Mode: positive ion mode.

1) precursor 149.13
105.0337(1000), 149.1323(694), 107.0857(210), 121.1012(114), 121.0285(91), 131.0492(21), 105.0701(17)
No confident match or formula. Observed at 4.8 min.

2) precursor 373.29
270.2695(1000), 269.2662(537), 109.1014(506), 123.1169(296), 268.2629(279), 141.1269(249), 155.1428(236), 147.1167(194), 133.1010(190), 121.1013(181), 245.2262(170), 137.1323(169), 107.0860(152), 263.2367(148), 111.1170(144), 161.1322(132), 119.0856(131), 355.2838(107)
By mass alone: 161.1322 C12H17+, 147.1167 C11H15+, 137.1323 C10H17+, 133.1010 C10H13+, 123.1169 C9H15+, 119.0856 C9H11+, 111.1170 C8H15+, 109.1014 C8H13+, 107.0860 C8H11+. Observed at 4.8 min.

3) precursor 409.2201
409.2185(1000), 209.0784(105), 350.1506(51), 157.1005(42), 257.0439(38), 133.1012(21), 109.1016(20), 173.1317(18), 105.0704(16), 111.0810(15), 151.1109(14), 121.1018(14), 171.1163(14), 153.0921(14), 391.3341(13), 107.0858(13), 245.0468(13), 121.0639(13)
By mass alone: 173.1317 C13H17+, 171.1163 C13H15+, 157.1005 C12H13+, 133.1012 C10H13+, 111.0810 C7H11O+, 109.1016 C8H13+, 107.0858 C8H11+, 105.0704 C8H9+. Observed at 4.7 min.

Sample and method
Listed for the study as a whole: Homo sapiens, Felis catus
Acquired on: qExactive
Method: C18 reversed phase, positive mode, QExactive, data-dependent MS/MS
Extract: 70% methanol swab extract
Study: Fermentation Festival Samples GNPS
